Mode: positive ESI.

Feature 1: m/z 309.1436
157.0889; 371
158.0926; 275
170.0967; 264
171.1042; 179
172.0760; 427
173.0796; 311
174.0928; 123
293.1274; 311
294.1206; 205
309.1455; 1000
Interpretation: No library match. No confident formula. By mass alone: 158.0926 C6H12N3O2+. It comes off at 25.6 min.

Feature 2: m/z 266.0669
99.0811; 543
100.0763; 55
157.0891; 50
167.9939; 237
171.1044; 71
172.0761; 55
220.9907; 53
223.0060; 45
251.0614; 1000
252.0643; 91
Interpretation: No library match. No confident formula. It comes off at 25.6 min.

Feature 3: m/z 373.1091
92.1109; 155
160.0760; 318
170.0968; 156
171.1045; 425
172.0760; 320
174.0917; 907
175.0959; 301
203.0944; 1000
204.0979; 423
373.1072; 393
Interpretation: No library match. No confident formula. It comes off at 25.6 min.

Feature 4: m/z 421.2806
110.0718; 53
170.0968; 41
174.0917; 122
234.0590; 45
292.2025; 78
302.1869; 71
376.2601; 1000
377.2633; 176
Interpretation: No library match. No confident formula. Losses from the precursor: CH3NO to 376.2601. By mass alone: 110.0718 C5H8N3+. It comes off at 25.6 min.

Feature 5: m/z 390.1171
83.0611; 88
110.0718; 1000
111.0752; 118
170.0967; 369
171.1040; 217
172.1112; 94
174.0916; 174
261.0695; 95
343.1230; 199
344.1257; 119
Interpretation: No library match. No confident formula. By mass alone: 110.0718 C5H8N3+, 83.0611 C4H7N2+. Commonly read as 110.0718 (histidine immonium), though other structures fit. It comes off at 25.6 min.

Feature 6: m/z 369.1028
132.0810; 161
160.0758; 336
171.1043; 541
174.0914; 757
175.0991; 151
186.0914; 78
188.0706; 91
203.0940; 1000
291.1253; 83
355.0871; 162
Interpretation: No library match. No confident formula. By mass alone: 132.0810 C9H10N+. It comes off at 25.6 min.

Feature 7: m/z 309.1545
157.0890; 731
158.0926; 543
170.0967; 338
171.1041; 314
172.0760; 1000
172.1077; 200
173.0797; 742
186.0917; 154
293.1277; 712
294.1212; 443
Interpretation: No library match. No confident formula. By mass alone: 158.0926 C6H12N3O2+. It comes off at 25.6 min.

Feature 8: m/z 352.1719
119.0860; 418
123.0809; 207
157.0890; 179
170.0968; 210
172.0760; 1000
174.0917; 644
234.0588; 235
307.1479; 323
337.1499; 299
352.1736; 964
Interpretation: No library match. Ranked ion formulas (unconfirmed): C13H26N3O8+ (score 0.36, explains 81%). By mass alone: 123.0809 C8H11O+, 119.0860 C9H11+. It comes off at 25.6 min.

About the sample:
Source given for the study: environmental samples
Study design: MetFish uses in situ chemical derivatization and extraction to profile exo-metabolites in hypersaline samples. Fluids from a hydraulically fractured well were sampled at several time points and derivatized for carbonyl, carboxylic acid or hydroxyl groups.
This injection: material: fracking fluid; method: amino acid targeted analysis
Dataset: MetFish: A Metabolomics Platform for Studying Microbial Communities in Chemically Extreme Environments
